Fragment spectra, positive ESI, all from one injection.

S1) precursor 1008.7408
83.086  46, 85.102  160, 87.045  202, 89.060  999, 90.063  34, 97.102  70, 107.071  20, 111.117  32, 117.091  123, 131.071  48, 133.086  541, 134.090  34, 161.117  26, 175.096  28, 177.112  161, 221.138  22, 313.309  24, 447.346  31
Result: [M+NH4]+ of C50H102O18; a weak lead is CCCCCCCCCCCCCCCCOCCOCCOCCOCCOCCOCCOCCOCCOCCOCCOCCOCCOCCOCCOCCOCCOCCO or something close to it. Retention 5.9 min.
Possible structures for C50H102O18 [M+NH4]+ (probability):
- CCCCCCCCCCCCCCCCOCCOCCOCCOCCOCCOCCOCCOCCOCCOCCOCCOCCOCCOCCOCCOCCOCCO, p=0.56
- other, p=0.44
Fragment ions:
- 177.112: C8H17O4+
- 133.086: C6H13O3+
- 131.071: C6H11O3+
- 117.091: C6H13O2+
- 97.102: C7H13+
- 89.060: C4H9O2+
- 87.045: C4H7O2+
- 85.102: C6H13+
- 83.086: C6H11+

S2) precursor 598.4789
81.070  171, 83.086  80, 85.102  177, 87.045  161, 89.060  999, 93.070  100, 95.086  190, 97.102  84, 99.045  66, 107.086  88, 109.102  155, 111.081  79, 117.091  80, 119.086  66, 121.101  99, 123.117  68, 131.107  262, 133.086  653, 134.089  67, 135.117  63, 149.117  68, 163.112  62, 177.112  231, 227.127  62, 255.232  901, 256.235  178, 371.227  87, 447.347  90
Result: Fragments with one fitting formula: 163.112 C11H15O+, 149.117 C7H17O3+, 135.117 C10H15+, 133.086 C6H13O3+, 131.107 C7H15O2+, 123.117 C9H15+, 119.086 C9H11+, 117.091 C6H13O2+, 111.081 C7H11O+, 109.102 C8H13+, 107.086 C8H11+, 99.045 C5H7O2+, 97.102 C7H13+, 95.086 C7H11+, 93.070 C7H9+, 89.060 C4H9O2+, 87.045 C4H7O2+, 85.102 C6H13+, 83.086 C6H11+, 81.070 C6H9+. Possible markers: 133.086 (polyethylene glycol unit), 89.060 (polyethylene glycol unit). No formula scored well. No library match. Retention 5.6 min.

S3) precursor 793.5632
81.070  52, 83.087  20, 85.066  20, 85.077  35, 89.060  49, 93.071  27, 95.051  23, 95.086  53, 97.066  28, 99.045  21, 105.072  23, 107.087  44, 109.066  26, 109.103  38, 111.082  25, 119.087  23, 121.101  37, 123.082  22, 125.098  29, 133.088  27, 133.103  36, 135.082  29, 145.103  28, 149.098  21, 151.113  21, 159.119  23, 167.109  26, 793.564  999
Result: Ion formula probably C40H82NaO13+. Another ion of the same compound would help confirm this. Retention 5.8 min.

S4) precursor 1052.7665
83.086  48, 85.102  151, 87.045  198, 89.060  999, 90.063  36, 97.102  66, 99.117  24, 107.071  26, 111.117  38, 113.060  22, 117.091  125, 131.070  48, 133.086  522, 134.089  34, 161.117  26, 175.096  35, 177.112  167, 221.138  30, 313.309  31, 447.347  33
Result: [M+NH4]+ of C52H106O19; a weak lead is CCCCCCCCCCCCCCCCOCCOCCOCCOCCOCCOCCOCCOCCOCCOCCOCCOCCOCCOCCOCCOCCOCCOCCO or something close to it. Likely class: Organooxygen compounds. Retention 5.9 min.
Possible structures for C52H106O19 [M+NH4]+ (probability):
- CCCCCCCCCCCCCCCCOCCOCCOCCOCCOCCOCCOCCOCCOCCOCCOCCOCCOCCOCCOCCOCCOCCOCCO, p=0.68
- other, p=0.32
Fragment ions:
- 177.112: C8H17O4+
- 133.086: C6H13O3+
- 131.070: C6H11O3+
- 117.091: C6H13O2+
- 97.102: C7H13+
- 89.060: C4H9O2+
- 87.045: C4H7O2+
- 85.102: C6H13+
- 83.086: C6H11+

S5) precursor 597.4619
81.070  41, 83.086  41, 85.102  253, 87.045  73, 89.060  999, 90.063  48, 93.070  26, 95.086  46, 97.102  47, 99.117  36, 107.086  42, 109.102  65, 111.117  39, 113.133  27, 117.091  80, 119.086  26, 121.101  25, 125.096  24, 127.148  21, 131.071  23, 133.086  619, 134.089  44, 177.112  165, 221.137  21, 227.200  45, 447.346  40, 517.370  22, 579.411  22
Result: Fragments with one fitting formula: 133.086 C6H13O3+, 117.091 C6H13O2+, 109.102 C8H13+, 89.060 C4H9O2+, 87.045 C4H7O2+, 85.102 C6H13+. Possible markers: 133.086 (polyethylene glycol unit), 89.060 (polyethylene glycol unit). No formula scored well. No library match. Retention 5.5 min.

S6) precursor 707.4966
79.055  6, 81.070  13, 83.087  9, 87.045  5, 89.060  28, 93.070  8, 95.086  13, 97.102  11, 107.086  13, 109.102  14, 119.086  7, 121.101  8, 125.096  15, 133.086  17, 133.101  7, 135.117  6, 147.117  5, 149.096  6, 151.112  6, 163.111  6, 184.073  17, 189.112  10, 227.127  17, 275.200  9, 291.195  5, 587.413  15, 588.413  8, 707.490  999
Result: Fragments with one fitting formula: 151.112 C10H15O+, 149.096 C10H13O+, 147.117 C11H15+, 135.117 C10H15+, 133.101 C10H13+, 133.086 C6H13O3+, 119.086 C9H11+, 109.102 C8H13+, 107.086 C8H11+, 97.102 C7H13+, 95.086 C7H11+, 93.070 C7H9+, 89.060 C4H9O2+, 87.045 C4H7O2+, 81.070 C6H9+, 79.055 C6H7+. Possible markers: 133.086 (polyethylene glycol unit), 89.060 (polyethylene glycol unit). Ranked ion formulas (unconfirmed): C36H72N2O9P+, score 0.13. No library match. Retention 5.5 min.

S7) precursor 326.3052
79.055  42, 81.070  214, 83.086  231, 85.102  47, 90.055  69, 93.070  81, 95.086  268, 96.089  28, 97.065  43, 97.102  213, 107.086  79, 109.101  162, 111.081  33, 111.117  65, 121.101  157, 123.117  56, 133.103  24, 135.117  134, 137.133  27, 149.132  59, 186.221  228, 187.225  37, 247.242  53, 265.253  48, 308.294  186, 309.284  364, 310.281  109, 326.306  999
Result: Composition C20H40NO2+; not identified further. Retention 5.7 min.
Fragment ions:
- 326.306: precursor
- 308.294: C20H38NO+ loss of H2O
- 265.253: C18H33O+ loss of C2H7NO
- 247.242: C18H31+ loss of C2H9NO2
- 186.221: C12H28N+ loss of C8H12O2
- 149.132: C11H17+ loss of C9H23NO2
- 137.133: C10H17+ loss of C10H23NO2
- 135.117: C10H15+ loss of C10H25NO2
- 123.117: C9H15+
- 111.117: C8H15+
- 111.081: C7H11O+
- 109.101: C8H13+
- 107.086: C8H11+
- 97.102: C7H13+
- 97.065: C6H9O+
- 95.086: C7H11+
- 93.070: C7H9+
- 90.055: C3H8NO2+
- 85.102: C6H13+
- 83.086: C6H11+
- 81.070: C6H9+
- 79.055: C6H7+

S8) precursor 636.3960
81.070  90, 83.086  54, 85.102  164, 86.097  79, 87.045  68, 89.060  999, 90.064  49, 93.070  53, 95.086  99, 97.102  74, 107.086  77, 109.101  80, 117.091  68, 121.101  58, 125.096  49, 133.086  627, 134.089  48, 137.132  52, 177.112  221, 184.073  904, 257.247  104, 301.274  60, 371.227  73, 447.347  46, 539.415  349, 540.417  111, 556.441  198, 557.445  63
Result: Neutral losses: SO3 to 556.441. Fragments with one fitting formula: 137.132 C10H17+, 133.086 C6H13O3+, 117.091 C6H13O2+, 109.101 C8H13+, 107.086 C8H11+, 97.102 C7H13+, 95.086 C7H11+, 93.070 C7H9+, 89.060 C4H9O2+, 87.045 C4H7O2+, 86.097 C5H12N+, 85.102 C6H13+, 83.086 C6H11+, 81.070 C6H9+. Possible markers: 133.086 (polyethylene glycol unit), 89.060 (polyethylene glycol unit). No formula scored well. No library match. Retention 5.5 min.

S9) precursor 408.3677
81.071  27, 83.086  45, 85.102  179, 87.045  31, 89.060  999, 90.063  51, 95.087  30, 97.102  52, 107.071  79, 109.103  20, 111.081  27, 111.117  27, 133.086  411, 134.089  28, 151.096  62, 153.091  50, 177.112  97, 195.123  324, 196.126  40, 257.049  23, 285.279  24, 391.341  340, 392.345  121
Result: [M+NH4]+ of C22H46O5; a weak lead is 2-[2-[2-(2-tetradecoxyethoxy)ethoxy]ethoxy]ethanol, CCCCCCCCCCCCCCOCCOCCOCCOCCO or something close to it. Retention 6.0 min.
Possible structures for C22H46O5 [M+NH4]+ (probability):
- 2-[2-[2-(2-tetradecoxyethoxy)ethoxy]ethoxy]ethanol, CCCCCCCCCCCCCCOCCOCCOCCOCCO, p=0.69
- other, p=0.31
Fragment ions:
- 391.341: C22H47O5+ loss of NH3
- 195.123: C8H19O5+
- 153.091: C9H13O2+
- 151.096: C6H15O4+
- 107.071: C4H11O3+
- 97.102: C7H13+
- 85.102: C6H13+
- 83.086: C6H11+

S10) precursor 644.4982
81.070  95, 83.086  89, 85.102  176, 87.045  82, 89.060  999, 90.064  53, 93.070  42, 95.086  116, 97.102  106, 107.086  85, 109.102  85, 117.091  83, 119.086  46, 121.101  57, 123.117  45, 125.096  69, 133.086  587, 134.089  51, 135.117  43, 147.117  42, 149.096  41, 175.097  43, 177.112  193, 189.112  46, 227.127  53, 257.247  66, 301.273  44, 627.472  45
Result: [M+NH4]+ of C32H66O11; a weak lead is CCCCCCCCCCCCOCCOCCOCCOCCOCCOCCOCCOCCOCCOCCO or something close to it. Retention 5.5 min.
Possible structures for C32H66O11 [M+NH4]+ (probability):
- CCCCCCCCCCCCOCCOCCOCCOCCOCCOCCOCCOCCOCCOCCO, p=0.62
- CC(C)CC(C)CC(CC(C)C)OCCOCCOCCOCCOCCOCCOCCOCCOCCOCCO, p=0.03
- other, p=0.35
Fragment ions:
- 301.273: C18H37O3+
- 257.247: C16H33O2+
- 227.127: C12H19O4+
- 189.112: C9H17O4+
- 177.112: C8H17O4+
- 175.097: C8H15O4+
- 149.096: C10H13O+
- 147.117: C11H15+
- 135.117: C10H15+
- 133.086: C6H13O3+
- 123.117: C9H15+
- 119.086: C9H11+
- 117.091: C6H13O2+
- 109.102: C8H13+
- 107.086: C8H11+
- 97.102: C7H13+
- 95.086: C7H11+
- 93.070: C7H9+
- 89.060: C4H9O2+
- 87.045: C4H7O2+
- 85.102: C6H13+
- 83.086: C6H11+
- 81.070: C6H9+

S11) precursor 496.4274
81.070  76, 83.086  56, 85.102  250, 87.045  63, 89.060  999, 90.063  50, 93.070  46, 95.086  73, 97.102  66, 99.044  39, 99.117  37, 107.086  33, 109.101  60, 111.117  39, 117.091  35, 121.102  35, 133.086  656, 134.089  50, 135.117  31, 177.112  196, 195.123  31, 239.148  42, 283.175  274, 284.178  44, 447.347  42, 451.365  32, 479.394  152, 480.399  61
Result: Fragments with one fitting formula: 133.086 C6H13O3+, 109.101 C8H13+, 97.102 C7H13+, 95.086 C7H11+, 89.060 C4H9O2+, 87.045 C4H7O2+, 85.102 C6H13+, 83.086 C6H11+, 81.070 C6H9+. Possible markers: 133.086 (polyethylene glycol unit), 89.060 (polyethylene glycol unit). No formula scored well. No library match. Retention 5.7 min.

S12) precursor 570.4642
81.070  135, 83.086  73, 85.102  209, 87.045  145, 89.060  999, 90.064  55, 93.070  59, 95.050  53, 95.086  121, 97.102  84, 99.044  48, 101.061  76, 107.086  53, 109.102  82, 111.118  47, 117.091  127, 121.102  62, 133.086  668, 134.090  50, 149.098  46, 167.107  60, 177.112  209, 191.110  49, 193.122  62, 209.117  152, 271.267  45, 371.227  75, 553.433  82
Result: Fragments with one fitting formula: 133.086 C6H13O3+, 117.091 C6H13O2+, 109.102 C8H13+, 107.086 C8H11+, 97.102 C7H13+, 95.086 C7H11+, 95.050 C6H7O+, 93.070 C7H9+, 89.060 C4H9O2+, 87.045 C4H7O2+, 85.102 C6H13+, 83.086 C6H11+, 81.070 C6H9+. Possible markers: 133.086 (polyethylene glycol unit), 89.060 (polyethylene glycol unit). No formula scored well. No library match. Retention 5.8 min.

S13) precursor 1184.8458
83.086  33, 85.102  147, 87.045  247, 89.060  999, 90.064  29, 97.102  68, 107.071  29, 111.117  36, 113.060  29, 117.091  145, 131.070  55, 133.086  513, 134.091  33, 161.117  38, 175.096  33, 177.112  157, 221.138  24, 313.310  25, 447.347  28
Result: C58H122NO22+; most likely C58H118O22 as [M+NH4]+. No structure assigned. Retention 5.9 min.
Possible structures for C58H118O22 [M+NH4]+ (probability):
- CCCCCCCCCCCCCCCCOCCOCCOCCOCCOCCOCCOCCOCCOCCOCCOCCOCCOCCOCCOCCOCCOCCOCCOCCOCCOCCO, p=0.21
- other, p=0.79
Fragment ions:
- 177.112: C8H17O4+
- 133.086: C6H13O3+
- 131.070: C6H11O3+
- 117.091: C6H13O2+
- 97.102: C7H13+
- 89.060: C4H9O2+
- 87.045: C4H7O2+
- 85.102: C6H13+

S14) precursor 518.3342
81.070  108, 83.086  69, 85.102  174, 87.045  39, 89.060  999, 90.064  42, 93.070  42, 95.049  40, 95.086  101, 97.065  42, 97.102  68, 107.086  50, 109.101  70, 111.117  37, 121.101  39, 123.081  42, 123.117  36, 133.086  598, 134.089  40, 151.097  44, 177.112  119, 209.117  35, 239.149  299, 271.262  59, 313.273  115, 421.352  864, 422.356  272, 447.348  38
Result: [M+NH4]+ of C23H48O9S; a weak lead is CCCCCCCCCCCCCOCCOCCOCCOCCOCCOS(=O)(=O)O or something close to it. Retention 5.7 min.
Possible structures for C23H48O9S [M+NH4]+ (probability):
- CCCCCCCCCCCCCOCCOCCOCCOCCOCCOS(=O)(=O)O, p=0.67
- other, p=0.33
Fragment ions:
- 421.352: C23H49O6+ loss of H3NO3S
- 271.262: C17H35O2+
- 239.149: C10H23O6+
- 177.112: C8H17O4+
- 151.097: C6H15O4+
- 133.086: C6H13O3+
- 109.101: C8H13+
- 107.086: C8H11+
- 97.102: C7H13+
- 97.065: C6H9O+
- 95.086: C7H11+
- 93.070: C7H9+
- 89.060: C4H9O2+
- 85.102: C6H13+
- 83.086: C6H11+
- 81.070: C6H9+

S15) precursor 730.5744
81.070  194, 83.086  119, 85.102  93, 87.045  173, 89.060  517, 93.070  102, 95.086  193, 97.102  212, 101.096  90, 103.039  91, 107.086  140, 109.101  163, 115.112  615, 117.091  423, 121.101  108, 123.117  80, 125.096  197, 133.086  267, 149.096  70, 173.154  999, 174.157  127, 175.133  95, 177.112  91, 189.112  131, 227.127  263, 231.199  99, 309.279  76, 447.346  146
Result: Fragments with one fitting formula: 133.086 C6H13O3+, 123.117 C9H15+, 117.091 C6H13O2+, 115.112 C7H15O+, 109.101 C8H13+, 107.086 C8H11+, 103.039 C4H7O3+, 101.096 C6H13O+, 97.102 C7H13+, 95.086 C7H11+, 93.070 C7H9+, 89.060 C4H9O2+, 87.045 C4H7O2+, 85.102 C6H13+, 83.086 C6H11+, 81.070 C6H9+. Possible markers: 133.086 (polyethylene glycol unit), 89.060 (polyethylene glycol unit). No formula scored well. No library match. Retention 5.7 min.

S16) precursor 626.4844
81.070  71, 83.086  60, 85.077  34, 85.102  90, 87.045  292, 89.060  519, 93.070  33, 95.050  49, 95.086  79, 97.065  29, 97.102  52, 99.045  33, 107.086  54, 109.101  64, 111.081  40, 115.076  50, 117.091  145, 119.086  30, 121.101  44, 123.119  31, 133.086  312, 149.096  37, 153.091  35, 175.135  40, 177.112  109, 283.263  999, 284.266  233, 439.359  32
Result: Ion formula probably C32H68NO10+. Retention 5.9 min.
Possible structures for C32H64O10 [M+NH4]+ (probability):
- CCCCCCCCCCCCCCCC(=O)OCCOCCOCCOCCOCCOCCOCCOCCO, p=0.49
- other, p=0.51
Fragment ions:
- 283.263: C18H35O2+
- 177.112: C8H17O4+
- 133.086: C6H13O3+
- 117.091: C6H13O2+
- 115.076: C6H11O2+
- 111.081: C7H11O+
- 109.101: C8H13+
- 107.086: C8H11+
- 97.102: C7H13+
- 95.086: C7H11+
- 95.050: C6H7O+
- 89.060: C4H9O2+
- 87.045: C4H7O2+
- 85.102: C6H13+
- 83.086: C6H11+
- 81.070: C6H9+

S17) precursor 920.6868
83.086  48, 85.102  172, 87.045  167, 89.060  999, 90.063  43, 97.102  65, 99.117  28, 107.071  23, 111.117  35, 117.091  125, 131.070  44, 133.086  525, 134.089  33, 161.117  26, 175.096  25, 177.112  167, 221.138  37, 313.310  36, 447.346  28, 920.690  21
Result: [M+NH4]+ of C46H94O16; a weak lead is CCCCCCCCCCCCCCCCOCCOCCOCCOCCOCCOCCOCCOCCOCCOCCOCCOCCOCCOCCOCCO or something close to it. Retention 6.0 min.
Possible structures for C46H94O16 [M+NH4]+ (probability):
- CCCCCCCCCCCCCCCCOCCOCCOCCOCCOCCOCCOCCOCCOCCOCCOCCOCCOCCOCCOCCO, p=0.37
- other, p=0.63
Fragment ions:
- 920.690: precursor
- 177.112: C8H17O4+
- 133.086: C6H13O3+
- 131.070: C6H11O3+
- 117.091: C6H13O2+
- 97.102: C7H13+
- 89.060: C4H9O2+
- 87.045: C4H7O2+
- 85.102: C6H13+
- 83.086: C6H11+

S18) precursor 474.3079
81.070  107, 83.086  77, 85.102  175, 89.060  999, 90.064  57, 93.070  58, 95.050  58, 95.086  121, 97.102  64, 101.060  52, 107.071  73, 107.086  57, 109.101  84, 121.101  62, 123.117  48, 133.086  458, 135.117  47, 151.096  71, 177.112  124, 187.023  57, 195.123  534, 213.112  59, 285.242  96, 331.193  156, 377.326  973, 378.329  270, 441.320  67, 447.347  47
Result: [M+NH4]+ of C21H44O8S; a weak lead is CCCCCCCCCCCCCOCCOCCOCCOCCOS(=O)(=O)O or something close to it. Likely class: Organic sulfuric acids and derivatives. Retention 5.6 min.
Possible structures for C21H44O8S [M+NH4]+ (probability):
- CCCCCCCCCCCCCOCCOCCOCCOCCOS(=O)(=O)O, p=0.59
- other, p=0.41
Fragment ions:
- 377.326: C21H45O5+ loss of H3NO3S
- 213.112: C11H17O4+
- 195.123: C8H19O5+
- 177.112: C8H17O4+
- 151.096: C6H15O4+
- 135.117: C10H15+
- 133.086: C6H13O3+
- 123.117: C9H15+
- 109.101: C8H13+
- 107.086: C8H11+
- 107.071: C4H11O3+
- 101.060: C5H9O2+
- 97.102: C7H13+
- 95.086: C7H11+
- 95.050: C6H7O+
- 93.070: C7H9+
- 89.060: C4H9O2+
- 85.102: C6H13+
- 83.086: C6H11+
- 81.070: C6H9+

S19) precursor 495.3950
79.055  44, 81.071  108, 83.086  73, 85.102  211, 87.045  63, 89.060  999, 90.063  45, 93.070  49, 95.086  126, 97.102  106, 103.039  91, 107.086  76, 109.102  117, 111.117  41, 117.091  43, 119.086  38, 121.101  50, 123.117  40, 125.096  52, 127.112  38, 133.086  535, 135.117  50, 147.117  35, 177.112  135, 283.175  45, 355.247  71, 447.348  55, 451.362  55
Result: Fragments with one fitting formula: 135.117 C10H15+, 133.086 C6H13O3+, 109.102 C8H13+, 107.086 C8H11+, 103.039 C4H7O3+, 97.102 C7H13+, 95.086 C7H11+, 89.060 C4H9O2+, 87.045 C4H7O2+, 85.102 C6H13+, 83.086 C6H11+, 81.071 C6H9+. Possible markers: 133.086 (polyethylene glycol unit), 89.060 (polyethylene glycol unit). No formula scored well. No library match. Retention 5.5 min.

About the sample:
Organism listed for the study: Bike
Acquired on: Q Exactive
Study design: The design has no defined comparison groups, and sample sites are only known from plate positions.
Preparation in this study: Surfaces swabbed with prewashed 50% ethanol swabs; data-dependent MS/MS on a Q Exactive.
Sample: extract: 50% ethanol swab; setting: bike and helmet surfaces; material: swab of bike, helmet or lock surface
Project: Wide MS Course Human Habitat Group 1
MassIVE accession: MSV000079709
